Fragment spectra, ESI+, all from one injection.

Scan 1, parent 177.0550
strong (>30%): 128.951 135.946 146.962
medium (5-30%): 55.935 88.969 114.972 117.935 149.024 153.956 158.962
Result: Tentative composition C10H9O3+. Possibly formed in the source. Some main peaks are unassigned, so the spectrum may be mixed. It comes off at 12 s.

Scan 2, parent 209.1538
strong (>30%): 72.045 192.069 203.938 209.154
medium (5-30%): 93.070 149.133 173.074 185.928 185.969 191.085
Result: Tentative composition C13H21O2+. Some main peaks are unassigned, so the spectrum may be mixed. It comes off at 26 s.

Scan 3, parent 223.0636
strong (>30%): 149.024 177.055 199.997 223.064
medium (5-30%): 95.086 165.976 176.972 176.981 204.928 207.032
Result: Fragments with one fitting formula: 95.086 C7H11+. Formula: undetermined. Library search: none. It comes off at 42 s.

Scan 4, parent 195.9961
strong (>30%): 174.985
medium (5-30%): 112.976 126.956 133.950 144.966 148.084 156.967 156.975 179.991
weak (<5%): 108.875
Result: Reads as inorganic or metal-containing ion. Estimated probability 0.80. It comes off at 150 s.

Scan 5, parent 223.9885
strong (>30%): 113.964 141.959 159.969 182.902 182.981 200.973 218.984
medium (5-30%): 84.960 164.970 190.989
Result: Reads as inorganic or metal-containing ion. Estimated probability 0.80. It comes off at 159 s.

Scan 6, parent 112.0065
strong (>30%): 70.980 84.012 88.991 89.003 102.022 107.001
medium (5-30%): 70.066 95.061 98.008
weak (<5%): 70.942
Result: Reads as calcium adduct ion (CaC3H6NO+). Estimated probability 0.65. It comes off at 160 s.

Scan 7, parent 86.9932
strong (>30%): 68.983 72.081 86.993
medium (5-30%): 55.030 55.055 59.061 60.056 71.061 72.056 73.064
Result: Neutral losses: H2O to 68.983. Formula: undetermined. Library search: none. It comes off at 164 s.

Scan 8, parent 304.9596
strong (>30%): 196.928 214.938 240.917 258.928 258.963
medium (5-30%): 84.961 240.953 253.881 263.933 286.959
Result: Reads as inorganic or metal-containing ion. Estimated probability 0.80. It comes off at 165 s.

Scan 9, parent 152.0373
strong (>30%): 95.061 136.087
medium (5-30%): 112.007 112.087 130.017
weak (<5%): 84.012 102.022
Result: Formula: undetermined. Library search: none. It comes off at 165 s.

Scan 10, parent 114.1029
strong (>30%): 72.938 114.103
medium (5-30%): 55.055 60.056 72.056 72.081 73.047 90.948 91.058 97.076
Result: Ion formula C5H12N3+; adduct and structure open. Possibly formed in the source. It comes off at 167 s.

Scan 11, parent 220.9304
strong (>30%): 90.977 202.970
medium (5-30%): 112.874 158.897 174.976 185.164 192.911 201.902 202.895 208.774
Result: Reads as inorganic or metal-containing ion. Estimated probability 0.65. It comes off at 168 s.

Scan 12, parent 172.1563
strong (>30%): 113.108 [C6H13N2+ (loss of CH5N3)] 114.103 [C5H12N3+ (loss of C2H6N2)] 172.156 [C7H18N5+ precursor]
medium (5-30%): 72.081 [C4H10N+] 155.129 [C7H15N4+ (loss of NH3)]
weak (<5%): 97.077 [C5H9N2+ (loss of C2H9N3)]
Result: Likely formula C7H17N5 ([M+H]+, ion C7H18N5+). Estimated probability 0.84. It comes off at 173 s.

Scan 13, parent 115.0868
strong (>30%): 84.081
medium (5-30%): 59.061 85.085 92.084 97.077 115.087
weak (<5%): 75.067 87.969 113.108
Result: Likely formula C5H10N2O ([M+H]+, ion C5H11N2O+). It comes off at 181 s.

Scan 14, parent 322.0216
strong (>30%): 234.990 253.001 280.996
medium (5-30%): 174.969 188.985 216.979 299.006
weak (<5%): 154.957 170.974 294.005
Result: Ranked ion formulas (unconfirmed): C8H15NNaO7P2+, score 0.41. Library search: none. It comes off at 187 s.

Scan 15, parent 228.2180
strong (>30%): 99.092 [C5H11N2+] 113.108 [C6H13N2+] 211.192 [C11H23N4+ (loss of NH3)]
medium (5-30%): 85.029 86.037 127.039 128.951 163.940 170.165 [C9H20N3+ (loss of C2H6N2)] 174.969
Result: Likely formula C11H25N5 ([M+H]+, ion C11H26N5+). A better scan would help confirm this. Estimated probability 0.71. It comes off at 189 s.

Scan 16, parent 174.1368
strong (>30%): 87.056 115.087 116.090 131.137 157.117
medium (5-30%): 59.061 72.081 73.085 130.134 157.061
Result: Fragments with one fitting formula: 130.134 C6H16N3+, 115.087 C5H11N2O+, 87.056 C3H7N2O+, 59.061 C2H7N2+. Formula: undetermined. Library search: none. It comes off at 195 s.

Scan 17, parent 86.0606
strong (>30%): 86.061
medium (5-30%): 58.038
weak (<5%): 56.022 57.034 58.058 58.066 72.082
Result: Neutral losses: CO to 58.066. Fragments with one fitting formula: 58.066 C3H8N+, 57.034 C3H5O+. Formula: undetermined. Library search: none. It comes off at 195 s.

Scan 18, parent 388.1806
strong (>30%): 85.029 [C4H5O2+] 127.039 [C6H7O3+] 145.049 [C6H9O4+] 190.020 [C2H8NO9+] 199.025 [C8H7O6+] 208.030 234.990 295.011
medium (5-30%): 186.969 216.979
Result: Tentative composition C14H30NO11+. Likely class: Organooxygen compounds. Estimated probability 0.59. It comes off at 200 s.

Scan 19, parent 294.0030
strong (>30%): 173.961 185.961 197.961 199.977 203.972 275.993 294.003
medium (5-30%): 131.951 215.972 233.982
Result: Reads as inorganic or metal-containing ion. Estimated probability 0.80. It comes off at 200 s.

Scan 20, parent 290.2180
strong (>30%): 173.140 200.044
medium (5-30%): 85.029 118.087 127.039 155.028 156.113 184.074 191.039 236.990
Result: Fragments with one fitting formula: 173.140 C7H17N4O+, 156.113 C7H14N3O+, 85.029 C4H5O2+. Formula: undetermined. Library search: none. It comes off at 204 s.

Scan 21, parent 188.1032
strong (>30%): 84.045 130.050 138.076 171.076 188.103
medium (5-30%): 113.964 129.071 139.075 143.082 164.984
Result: Neutral losses: NH3 to 171.076, CH3NO to 143.082. Fragments with one fitting formula: 171.076 C7H11N2O3+, 143.082 C6H11N2O2+, 130.050 C5H8NO3+, 84.045 C4H6NO+. Possible markers: 84.045 (glutamate or glutamine fragment). Formula: undetermined. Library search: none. It comes off at 208 s.

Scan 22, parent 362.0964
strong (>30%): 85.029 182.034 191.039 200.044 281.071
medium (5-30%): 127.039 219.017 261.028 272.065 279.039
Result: Neutral losses: C6H10O5 to 200.044, C6H12O6 to 182.034. Fragments with one fitting formula: 127.039 C6H7O3+, 85.029 C4H5O2+. Formula: undetermined. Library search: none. It comes off at 209 s.

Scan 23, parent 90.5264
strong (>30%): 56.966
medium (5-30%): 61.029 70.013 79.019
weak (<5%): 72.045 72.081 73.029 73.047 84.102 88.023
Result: Formula: undetermined. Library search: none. It comes off at 210 s.

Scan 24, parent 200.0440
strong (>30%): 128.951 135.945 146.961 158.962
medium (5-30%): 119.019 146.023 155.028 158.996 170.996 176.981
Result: Formula: undetermined. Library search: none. It comes off at 211 s.

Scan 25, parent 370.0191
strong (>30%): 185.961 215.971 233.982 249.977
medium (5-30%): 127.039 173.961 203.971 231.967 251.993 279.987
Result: Reads as inorganic or metal-containing ion. Estimated probability 0.80. It comes off at 212 s.

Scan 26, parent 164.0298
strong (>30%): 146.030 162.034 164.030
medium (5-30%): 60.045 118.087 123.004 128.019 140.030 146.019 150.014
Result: Neutral losses: H2O to 146.019. Formula: undetermined. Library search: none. It comes off at 213 s.

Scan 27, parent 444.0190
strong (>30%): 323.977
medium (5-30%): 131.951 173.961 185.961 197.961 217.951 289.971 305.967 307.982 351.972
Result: Reads as inorganic or metal-containing ion. Estimated probability 0.80. It comes off at 213 s.

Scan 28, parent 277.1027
strong (>30%): 277.103 [C10H17N2O7+ precursor]
medium (5-30%): 154.050 [C7H8NO3+] 172.060 [C7H10NO4+] 174.021 176.040 190.071 [C7H12NO5+ (loss of C3H5NO2)] 218.011 218.051 231.098 [C9H15N2O5+ (loss of CH2O2)] 259.092 [C10H15N2O6+ (loss of H2O)]
Result: Tentative composition C10H17N2O7+. Estimated probability 0.76. It comes off at 216 s.

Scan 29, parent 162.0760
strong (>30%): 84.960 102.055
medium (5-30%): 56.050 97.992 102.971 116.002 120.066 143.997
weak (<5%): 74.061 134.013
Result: Likely formula C6H11NO4 ([M+H]+, ion C6H12NO4+). Some main peaks are unassigned, so the spectrum may be mixed. It comes off at 220 s.

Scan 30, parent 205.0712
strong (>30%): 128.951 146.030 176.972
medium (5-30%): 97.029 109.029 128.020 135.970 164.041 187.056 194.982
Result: Tentative composition C8H13O6+. A better scan would help confirm this. Some main peaks are unassigned, so the spectrum may be mixed. It comes off at 221 s.

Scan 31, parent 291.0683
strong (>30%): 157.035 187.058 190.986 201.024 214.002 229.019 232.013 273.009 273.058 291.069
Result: Reads as calcium adduct ion (CaC9H19N2O4S+). Estimated probability 0.63. It comes off at 224 s.

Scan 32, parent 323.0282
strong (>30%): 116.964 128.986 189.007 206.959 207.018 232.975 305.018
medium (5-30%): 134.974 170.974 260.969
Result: Neutral losses: H2O to 305.018. Formula: undetermined. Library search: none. It comes off at 227 s.

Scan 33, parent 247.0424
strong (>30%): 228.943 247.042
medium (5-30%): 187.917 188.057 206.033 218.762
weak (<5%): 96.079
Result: Ion formula C7H12NaO8+; adduct and structure open. This ion alone may not settle the call. It comes off at 232 s.

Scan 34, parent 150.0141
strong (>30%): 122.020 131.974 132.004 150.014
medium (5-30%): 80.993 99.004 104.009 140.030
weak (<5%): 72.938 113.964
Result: Neutral losses: H2O to 132.004, CO to 122.020, CH2O2 to 104.009. Formula: undetermined. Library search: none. It comes off at 232 s.

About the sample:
Species: Gossypium
Mass spectrometer: Q Exactive
Preparation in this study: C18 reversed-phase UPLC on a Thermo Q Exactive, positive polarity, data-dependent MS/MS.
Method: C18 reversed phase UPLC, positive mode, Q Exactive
Material: cotton leaves
Project: Massive Cotton pos gutcontent faeces
MassIVE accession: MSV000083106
